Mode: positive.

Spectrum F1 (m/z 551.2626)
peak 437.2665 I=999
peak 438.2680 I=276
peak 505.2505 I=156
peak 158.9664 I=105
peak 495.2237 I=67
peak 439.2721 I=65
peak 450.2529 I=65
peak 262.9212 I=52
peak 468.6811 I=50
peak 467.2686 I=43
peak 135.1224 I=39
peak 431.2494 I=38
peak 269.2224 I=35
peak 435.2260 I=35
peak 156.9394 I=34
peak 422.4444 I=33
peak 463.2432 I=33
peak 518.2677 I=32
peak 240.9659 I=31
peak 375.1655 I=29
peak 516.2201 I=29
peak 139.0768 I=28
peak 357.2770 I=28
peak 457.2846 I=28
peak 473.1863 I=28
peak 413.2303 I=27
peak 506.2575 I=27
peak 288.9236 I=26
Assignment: Tentative composition C30H40NaO8+. This scan alone may not settle the call. (p = 0.76). RT 6.0 min.

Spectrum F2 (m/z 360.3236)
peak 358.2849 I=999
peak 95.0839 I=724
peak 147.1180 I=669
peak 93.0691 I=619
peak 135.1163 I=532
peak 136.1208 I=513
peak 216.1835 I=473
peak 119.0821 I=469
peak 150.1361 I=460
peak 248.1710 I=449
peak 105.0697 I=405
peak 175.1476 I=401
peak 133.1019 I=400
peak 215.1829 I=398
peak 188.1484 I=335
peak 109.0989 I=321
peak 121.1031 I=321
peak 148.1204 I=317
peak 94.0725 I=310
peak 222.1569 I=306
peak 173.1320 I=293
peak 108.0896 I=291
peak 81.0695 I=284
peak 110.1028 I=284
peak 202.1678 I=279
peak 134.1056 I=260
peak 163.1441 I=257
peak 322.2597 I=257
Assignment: Composition C22H43NNaO+; not identified further. This ion alone may not settle the call. RT 6.0 min.

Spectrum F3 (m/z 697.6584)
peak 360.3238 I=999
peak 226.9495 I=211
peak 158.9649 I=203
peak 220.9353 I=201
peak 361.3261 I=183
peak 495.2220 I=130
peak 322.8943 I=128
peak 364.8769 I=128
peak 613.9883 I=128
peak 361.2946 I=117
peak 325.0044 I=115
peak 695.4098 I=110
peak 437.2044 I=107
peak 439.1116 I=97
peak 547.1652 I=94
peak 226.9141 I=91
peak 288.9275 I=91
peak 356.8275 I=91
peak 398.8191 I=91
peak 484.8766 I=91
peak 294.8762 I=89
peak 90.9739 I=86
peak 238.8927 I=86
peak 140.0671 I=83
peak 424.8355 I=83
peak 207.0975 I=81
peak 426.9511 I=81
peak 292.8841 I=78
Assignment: Tentative composition C44H86N2NaO2+. This scan alone may not settle the call. Much of the strong signal is not assigned to this ion. RT 6.1 min.

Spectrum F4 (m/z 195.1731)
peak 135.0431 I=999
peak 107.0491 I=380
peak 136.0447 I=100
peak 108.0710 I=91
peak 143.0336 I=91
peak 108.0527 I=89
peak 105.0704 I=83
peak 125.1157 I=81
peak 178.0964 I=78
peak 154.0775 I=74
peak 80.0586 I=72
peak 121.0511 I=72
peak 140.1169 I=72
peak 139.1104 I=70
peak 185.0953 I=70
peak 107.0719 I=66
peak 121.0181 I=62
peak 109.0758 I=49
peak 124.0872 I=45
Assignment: Tentative composition C13H23O+. Much of the strong signal is not assigned to this ion. RT 6.1 min.

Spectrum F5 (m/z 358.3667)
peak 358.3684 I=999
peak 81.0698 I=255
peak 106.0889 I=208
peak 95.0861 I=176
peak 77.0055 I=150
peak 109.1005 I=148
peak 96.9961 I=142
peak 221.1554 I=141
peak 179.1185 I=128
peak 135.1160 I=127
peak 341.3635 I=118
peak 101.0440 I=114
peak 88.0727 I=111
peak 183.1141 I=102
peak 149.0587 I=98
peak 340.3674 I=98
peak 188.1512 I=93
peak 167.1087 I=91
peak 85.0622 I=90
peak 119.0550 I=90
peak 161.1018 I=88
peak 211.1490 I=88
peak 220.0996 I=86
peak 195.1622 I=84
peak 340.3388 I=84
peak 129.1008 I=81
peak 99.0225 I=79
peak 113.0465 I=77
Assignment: Tentative composition C22H48NO2+. This scan alone may not settle the call. RT 6.2 min.

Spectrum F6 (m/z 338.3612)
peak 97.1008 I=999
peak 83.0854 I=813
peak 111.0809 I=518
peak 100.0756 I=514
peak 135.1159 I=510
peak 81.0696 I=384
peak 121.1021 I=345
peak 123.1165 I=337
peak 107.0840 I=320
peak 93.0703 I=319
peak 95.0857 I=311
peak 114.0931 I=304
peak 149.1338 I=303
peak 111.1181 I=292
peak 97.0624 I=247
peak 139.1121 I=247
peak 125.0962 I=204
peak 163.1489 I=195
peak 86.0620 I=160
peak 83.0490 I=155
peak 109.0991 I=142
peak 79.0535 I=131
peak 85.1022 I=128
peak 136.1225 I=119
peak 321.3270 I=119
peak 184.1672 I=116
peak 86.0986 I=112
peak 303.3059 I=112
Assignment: Fragments with one fitting formula: 135.1159 C10H15+, 125.0962 C8H13O+, 123.1165 C9H15+, 111.0809 C7H11O+, 100.0756 C5H10NO+, 97.1008 C7H13+, 95.0857 C7H11+, 93.0703 C7H9+, 83.0854 C6H11+, 83.0490 C5H7O+, 81.0696 C6H9+, 79.0535 C6H7+. RT 6.4 min.

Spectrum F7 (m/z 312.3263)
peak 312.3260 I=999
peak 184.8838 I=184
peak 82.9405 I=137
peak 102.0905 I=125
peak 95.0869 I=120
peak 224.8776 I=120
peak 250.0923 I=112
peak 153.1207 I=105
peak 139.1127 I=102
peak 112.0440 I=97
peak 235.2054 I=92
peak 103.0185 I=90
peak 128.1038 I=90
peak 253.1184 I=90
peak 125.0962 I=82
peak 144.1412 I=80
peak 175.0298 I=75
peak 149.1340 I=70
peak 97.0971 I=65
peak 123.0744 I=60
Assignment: Tentative composition C20H42NO+. This scan alone may not settle the call. RT 6.4 min.

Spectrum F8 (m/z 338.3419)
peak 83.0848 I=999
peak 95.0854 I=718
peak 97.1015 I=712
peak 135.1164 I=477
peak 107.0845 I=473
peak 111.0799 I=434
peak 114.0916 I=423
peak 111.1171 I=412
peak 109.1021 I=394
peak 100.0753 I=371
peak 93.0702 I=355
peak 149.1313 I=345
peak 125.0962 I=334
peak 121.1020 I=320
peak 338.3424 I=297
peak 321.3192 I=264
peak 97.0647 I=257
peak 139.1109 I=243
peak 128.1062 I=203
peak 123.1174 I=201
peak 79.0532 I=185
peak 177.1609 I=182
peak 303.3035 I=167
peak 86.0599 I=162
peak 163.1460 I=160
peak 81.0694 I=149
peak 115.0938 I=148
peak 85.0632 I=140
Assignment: C22H44NO+; most likely C22H43NO as [M+H]+. No structure assigned. Class: Fatty Acyls. (p = 0.96). RT 6.4 min.
Peaks:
  338.3424: C22H44NO+ precursor
  303.3035: C22H39+ (H2O + NH3 lost)
  149.1313: C11H17+ (C11H27NO lost)
  139.1109: C9H15O+ (C13H29N lost)
  135.1164: C10H15+
  128.1062: C7H14NO+
  125.0962: C8H13O+
  123.1174: C9H15+
  114.0916: C6H12NO+
  111.1171: C8H15+
  111.0799: C7H11O+
  107.0845: C8H11+
  100.0753: C5H10NO+
  97.1015: C7H13+
  97.0647: C6H9O+
  95.0854: C7H11+
  93.0702: C7H9+
  86.0599: C4H8NO+
  83.0848: C6H11+
  81.0694: C6H9+
  79.0532: C6H7+

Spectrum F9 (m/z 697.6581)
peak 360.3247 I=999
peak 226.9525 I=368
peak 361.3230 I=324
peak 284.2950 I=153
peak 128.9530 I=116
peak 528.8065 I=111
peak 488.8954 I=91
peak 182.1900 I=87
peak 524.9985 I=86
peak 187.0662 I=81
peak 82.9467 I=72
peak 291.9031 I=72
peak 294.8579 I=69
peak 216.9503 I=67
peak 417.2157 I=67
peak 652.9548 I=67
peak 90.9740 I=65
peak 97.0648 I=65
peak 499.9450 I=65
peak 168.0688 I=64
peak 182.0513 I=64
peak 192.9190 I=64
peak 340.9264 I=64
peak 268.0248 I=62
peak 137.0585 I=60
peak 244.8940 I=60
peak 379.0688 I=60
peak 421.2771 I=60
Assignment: Composition C44H86N2NaO2+; not identified further. This scan alone may not settle the call. (p = 0.97). RT 6.5 min.
Peaks:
  360.3247: C24H42NO+
  284.2950: C18H38NO+
  182.1900: C12H24N+
  137.0585: C8H9O2+
  97.0648: C6H9O+

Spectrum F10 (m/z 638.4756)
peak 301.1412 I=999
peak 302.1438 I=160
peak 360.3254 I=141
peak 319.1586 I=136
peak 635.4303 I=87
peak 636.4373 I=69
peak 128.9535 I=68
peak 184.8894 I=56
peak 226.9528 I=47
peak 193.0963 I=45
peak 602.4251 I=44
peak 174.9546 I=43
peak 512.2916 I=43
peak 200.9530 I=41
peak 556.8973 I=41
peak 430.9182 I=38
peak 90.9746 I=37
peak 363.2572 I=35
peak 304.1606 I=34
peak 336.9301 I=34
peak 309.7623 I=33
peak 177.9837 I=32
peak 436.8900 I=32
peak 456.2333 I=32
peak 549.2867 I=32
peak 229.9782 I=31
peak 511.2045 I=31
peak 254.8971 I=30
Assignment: Tentative composition C33H69NO8P+. This scan alone may not settle the call. RT 6.5 min.

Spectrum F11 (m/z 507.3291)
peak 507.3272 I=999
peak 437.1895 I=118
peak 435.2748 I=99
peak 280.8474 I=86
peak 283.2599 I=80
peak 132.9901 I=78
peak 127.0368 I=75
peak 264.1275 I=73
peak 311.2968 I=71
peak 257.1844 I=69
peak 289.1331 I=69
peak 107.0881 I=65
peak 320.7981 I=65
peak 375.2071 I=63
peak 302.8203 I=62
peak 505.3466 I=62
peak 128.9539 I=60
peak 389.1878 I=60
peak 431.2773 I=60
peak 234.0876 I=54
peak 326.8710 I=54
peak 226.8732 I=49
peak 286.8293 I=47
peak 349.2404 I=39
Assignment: Tentative composition C29H47O7+. This scan alone may not settle the call. RT 6.6 min.

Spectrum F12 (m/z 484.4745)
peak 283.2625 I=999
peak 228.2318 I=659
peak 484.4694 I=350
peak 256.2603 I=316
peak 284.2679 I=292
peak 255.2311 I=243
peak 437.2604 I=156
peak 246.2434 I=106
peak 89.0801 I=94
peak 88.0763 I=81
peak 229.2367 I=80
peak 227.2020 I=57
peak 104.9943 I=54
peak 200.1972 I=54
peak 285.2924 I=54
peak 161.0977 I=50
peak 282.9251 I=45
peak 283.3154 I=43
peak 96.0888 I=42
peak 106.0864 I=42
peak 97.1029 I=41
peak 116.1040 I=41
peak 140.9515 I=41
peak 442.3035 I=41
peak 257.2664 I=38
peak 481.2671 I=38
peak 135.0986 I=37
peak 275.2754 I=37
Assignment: Composition C30H62NO3+; not identified further. This scan alone may not settle the call. (p = 0.94). RT 6.6 min.
Peaks:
  484.4694: C30H62NO3+ precursor
  283.2625: C18H35O2+
  255.2311: C16H31O2+
  228.2318: C14H30NO+
  106.0864: C4H12NO2+
  88.0763: C4H10NO+

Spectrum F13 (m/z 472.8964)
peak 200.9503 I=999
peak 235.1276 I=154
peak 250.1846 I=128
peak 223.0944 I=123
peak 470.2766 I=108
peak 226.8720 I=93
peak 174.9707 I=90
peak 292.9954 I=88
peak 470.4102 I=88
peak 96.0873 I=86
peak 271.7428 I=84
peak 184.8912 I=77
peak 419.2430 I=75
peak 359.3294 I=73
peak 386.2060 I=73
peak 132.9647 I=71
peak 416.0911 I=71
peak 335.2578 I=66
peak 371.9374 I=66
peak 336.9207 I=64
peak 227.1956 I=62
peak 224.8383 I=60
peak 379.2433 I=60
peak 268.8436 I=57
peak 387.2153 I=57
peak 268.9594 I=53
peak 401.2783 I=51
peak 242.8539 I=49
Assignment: Tentative composition C19H9BrCl2NaO4+. (p = 0.53). RT 6.7 min.
Peaks:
  292.9954: C15H7ClNaO3+ (C4H2BrClO lost)
  174.9707: C7H5Cl2O+

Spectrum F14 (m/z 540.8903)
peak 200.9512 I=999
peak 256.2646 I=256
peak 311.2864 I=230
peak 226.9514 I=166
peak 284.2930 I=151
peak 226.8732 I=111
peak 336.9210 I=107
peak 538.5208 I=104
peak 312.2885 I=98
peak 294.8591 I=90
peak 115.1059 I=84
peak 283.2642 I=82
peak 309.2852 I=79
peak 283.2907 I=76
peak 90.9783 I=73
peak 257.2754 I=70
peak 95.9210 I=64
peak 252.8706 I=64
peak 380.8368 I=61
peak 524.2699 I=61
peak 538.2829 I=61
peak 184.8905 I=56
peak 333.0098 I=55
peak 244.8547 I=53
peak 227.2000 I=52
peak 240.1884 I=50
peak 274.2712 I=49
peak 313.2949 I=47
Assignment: Reads as inorganic or metal-containing ion. This scan alone may not settle the call. (p = 0.71). RT 6.7 min.

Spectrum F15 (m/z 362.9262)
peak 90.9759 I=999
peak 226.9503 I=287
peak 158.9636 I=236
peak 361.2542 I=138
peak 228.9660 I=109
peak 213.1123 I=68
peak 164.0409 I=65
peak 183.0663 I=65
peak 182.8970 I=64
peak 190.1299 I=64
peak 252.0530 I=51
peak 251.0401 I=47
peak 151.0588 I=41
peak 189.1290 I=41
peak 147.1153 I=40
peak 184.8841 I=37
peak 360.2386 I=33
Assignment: Reads as inorganic or metal-containing ion. (p = 0.80). RT 6.8 min.

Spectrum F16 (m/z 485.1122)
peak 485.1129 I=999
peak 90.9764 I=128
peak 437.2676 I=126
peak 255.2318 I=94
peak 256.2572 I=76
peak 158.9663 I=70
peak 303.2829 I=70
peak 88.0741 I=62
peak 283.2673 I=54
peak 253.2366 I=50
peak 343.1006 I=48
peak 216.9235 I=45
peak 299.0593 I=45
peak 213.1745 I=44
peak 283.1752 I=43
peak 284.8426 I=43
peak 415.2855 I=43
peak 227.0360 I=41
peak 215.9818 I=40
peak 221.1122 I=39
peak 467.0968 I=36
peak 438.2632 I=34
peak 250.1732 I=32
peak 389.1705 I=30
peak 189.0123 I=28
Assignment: Composition C23H21F3N2NaO3S+; not identified further. This ion alone may not settle the call. RT 6.8 min.

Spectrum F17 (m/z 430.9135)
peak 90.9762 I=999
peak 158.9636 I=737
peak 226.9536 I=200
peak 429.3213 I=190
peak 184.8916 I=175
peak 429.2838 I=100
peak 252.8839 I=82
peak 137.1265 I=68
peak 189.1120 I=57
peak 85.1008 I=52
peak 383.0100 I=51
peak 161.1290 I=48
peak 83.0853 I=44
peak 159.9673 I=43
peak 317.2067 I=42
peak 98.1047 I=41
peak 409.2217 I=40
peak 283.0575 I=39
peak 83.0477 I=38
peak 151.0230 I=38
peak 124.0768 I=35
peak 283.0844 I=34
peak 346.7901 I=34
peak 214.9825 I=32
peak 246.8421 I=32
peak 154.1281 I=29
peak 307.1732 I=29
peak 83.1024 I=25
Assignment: Reads as inorganic or metal-containing ion. (p = 0.80). RT 6.8 min.

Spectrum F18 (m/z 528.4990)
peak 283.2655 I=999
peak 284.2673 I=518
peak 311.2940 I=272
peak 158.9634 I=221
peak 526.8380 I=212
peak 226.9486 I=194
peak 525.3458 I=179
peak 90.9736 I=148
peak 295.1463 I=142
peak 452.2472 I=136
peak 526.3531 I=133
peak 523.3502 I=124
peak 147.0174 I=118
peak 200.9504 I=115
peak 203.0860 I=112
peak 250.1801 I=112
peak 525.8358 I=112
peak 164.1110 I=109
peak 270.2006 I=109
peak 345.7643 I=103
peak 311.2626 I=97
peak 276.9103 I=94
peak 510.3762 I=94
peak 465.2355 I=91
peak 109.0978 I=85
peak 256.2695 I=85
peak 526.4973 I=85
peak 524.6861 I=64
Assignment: Tentative composition C32H66NO4+. Much of the strong signal is not assigned to this ion. RT 6.8 min.

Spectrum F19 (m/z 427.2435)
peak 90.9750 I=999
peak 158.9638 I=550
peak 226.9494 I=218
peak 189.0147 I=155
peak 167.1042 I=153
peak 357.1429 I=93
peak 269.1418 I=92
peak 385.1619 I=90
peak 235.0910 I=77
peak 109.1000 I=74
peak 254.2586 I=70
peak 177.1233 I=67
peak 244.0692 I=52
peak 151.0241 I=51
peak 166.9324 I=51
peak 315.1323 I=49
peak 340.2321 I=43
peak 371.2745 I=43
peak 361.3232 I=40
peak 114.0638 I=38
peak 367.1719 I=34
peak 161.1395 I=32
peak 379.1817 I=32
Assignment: Tentative composition C24H36NaO5+. This scan alone may not settle the call. Much of the strong signal is not assigned to this ion. RT 6.8 min.

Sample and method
Mass spectrometer: maXis
Extract: methanol
Strain: Bacteroides salyersiae CL02T12C01
Run type: medium control
Medium: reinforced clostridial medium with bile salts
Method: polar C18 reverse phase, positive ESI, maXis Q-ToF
Time: 72 h anaerobic incubation
Dataset: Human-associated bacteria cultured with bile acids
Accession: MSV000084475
